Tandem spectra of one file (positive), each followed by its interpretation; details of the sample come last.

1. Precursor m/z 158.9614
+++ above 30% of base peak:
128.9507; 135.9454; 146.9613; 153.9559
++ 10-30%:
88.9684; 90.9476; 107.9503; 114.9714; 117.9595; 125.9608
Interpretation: Reads as inorganic or metal-containing ion. Eluted at 9.7 min.

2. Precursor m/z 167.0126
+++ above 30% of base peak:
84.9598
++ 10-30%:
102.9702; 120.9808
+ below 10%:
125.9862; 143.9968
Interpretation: Reads as inorganic or metal-containing ion. Eluted at 9.6 min.

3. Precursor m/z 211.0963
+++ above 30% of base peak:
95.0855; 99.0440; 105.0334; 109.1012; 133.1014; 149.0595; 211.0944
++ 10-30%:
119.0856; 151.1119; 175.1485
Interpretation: Ranked ion formulas (unconfirmed): C11H15O4+ (score 0.53, explains 87%). If C11H15O4+: main product ions: 149.0595 C9H9O2+, 133.1014 C10H13+, 119.0856 C9H11+, 109.1012 C8H13+, 105.0334 C7H5O+, 99.0440 C5H7O2+, 95.0855 C7H11+. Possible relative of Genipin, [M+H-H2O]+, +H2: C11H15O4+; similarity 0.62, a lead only. Eluted at 9.9 min.

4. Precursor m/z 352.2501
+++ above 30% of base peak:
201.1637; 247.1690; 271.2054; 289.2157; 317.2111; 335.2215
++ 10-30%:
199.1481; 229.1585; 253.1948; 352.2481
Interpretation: Best ion formula, uncertain: C20H34NO4+. Eluted at 9.8 min.
Peak assignments: 352.2481 C20H34NO4+ (precursor) | 335.2215 C20H31O4+ | 317.2111 C20H29O3+ | 289.2157 C19H29O2+ | 271.2054 C19H27O+ | 253.1948 C19H25+ | 247.1690 C16H23O2+ | 201.1637 C15H21+

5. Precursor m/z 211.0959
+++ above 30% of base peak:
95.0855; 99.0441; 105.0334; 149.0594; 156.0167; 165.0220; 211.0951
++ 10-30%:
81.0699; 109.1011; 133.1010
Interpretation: Likely formula C11H14O4 ([M+H]+, ion C11H15O4+). Likely class: Benzene and substituted derivatives. Eluted at 10.0 min.
Peak assignments: 211.0951 C11H15O4+ (precursor) | 149.0594 C9H9O2+ | 133.1010 C10H13+ | 109.1011 C8H13+ | 105.0334 C7H5O+ | 99.0441 C5H7O2+ | 95.0855 C7H11+ | 81.0699 C6H9+
Possible structures for C11H14O4 [M+H]+ (probability): 0.39 2-(2-Hydroxyethoxy)ethyl benzoate, O=C(OCCOCCO)c1ccccc1 | 0.61 something else

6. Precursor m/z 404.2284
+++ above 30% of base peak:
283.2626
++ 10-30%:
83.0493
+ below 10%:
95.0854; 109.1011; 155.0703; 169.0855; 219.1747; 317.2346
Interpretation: Ranked ion formulas (unconfirmed): C20H38NO3S2+ (score 0.87, explains 100%). Top candidate: [M+H]+ of C20H37NO3S2. If C20H38NO3S2+: assigned ions: 283.2626 C18H35O2+, 219.1747 C15H23O+, 155.0703 C8H11O3+, 109.1011 C8H13+, 95.0854 C7H11+, 83.0493 C5H7O+. Eluted at 10.1 min.

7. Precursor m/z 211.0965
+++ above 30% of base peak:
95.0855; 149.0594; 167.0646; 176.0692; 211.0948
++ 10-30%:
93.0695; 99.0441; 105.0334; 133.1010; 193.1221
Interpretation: Fragments with one fitting formula: 133.1010 C10H13+, 99.0441 C5H7O2+, 95.0855 C7H11+, 93.0695 C7H9+. Eluted at 9.5 min.

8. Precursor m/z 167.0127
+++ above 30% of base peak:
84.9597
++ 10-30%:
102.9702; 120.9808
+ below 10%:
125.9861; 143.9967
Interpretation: Reads as inorganic or metal-containing ion. Eluted at 9.7 min.

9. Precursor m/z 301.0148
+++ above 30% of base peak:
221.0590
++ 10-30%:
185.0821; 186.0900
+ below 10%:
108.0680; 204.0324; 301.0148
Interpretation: Precursor loses SO3 to 221.0590. Ranked ion formulas (unconfirmed): C10H10ClN4O3S+ (score 0.09, explains 96%). Eluted at 10.0 min.

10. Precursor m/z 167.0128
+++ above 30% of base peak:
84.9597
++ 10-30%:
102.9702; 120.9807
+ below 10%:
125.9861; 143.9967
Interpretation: Reads as inorganic or metal-containing ion. Eluted at 10.0 min.

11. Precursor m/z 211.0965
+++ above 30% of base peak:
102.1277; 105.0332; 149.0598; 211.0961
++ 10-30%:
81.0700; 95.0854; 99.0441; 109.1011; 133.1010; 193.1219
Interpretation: Tentatively 2-(2-Hydroxyethoxy)ethyl benzoate, O=C(OCCOCCO)c1ccccc1 (C11H14O4, [M+H]+). Likely class: Benzene and substituted derivatives. Eluted at 9.3 min.
Peak assignments: 211.0961 C11H15O4+ (precursor) | 149.0598 C9H9O2+ | 133.1010 C10H13+ | 109.1011 C8H13+ | 105.0332 C7H5O+ | 99.0441 C5H7O2+ | 95.0854 C7H11+ | 81.0700 C6H9+
Possible structures for C11H14O4 [M+H]+ (probability): 0.53 2-(2-Hydroxyethoxy)ethyl benzoate, O=C(OCCOCCO)c1ccccc1 | 0.47 something else

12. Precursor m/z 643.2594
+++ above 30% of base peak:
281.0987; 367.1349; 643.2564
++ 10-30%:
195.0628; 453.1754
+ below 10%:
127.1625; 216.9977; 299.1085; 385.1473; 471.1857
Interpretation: Likely CC(O)CC(=O)OC(C)CC(=O)OC(C)CC(=O)OC(C)CC(=O)OC(C)CC(=O)OC(C)CC(=O)OC(C)CC(=O)O (C28H44O15, [M+Na]+). Likely class: Carboxylic acids and derivatives. Eluted at 9.8 min.
Peak assignments: 643.2564 C28H44NaO15+ (precursor) | 453.1754 C22H29O10+ | 367.1349 C16H24NaO8+ | 281.0987 C12H18NaO6+ | 216.9977 C7H5O8+ | 195.0628 C8H12NaO4+
Possible structures for C28H44O15 [M+Na]+ (probability): 0.78 CC(O)CC(=O)OC(C)CC(=O)OC(C)CC(=O)OC(C)CC(=O)OC(C)CC(=O)OC(C)CC(=O)OC(C)CC(=O)O | 0.22 something else

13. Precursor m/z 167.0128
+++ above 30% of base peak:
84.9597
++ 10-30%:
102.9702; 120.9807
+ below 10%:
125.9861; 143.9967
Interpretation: Reads as inorganic or metal-containing ion. Eluted at 9.5 min.

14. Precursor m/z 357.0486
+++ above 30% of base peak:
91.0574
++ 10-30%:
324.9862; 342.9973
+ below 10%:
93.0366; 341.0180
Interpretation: Ranked ion formulas (unconfirmed): C15H18ClN2O2S2+ (score 0.26, explains 52%). Eluted at 9.5 min.

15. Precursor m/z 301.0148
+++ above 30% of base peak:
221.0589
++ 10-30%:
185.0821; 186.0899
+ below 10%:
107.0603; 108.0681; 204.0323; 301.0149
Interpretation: Precursor loses SO3 to 221.0589. Ranked ion formulas (unconfirmed): C10H10ClN4O3S+ (score 0.08, explains 96%). Eluted at 9.7 min.
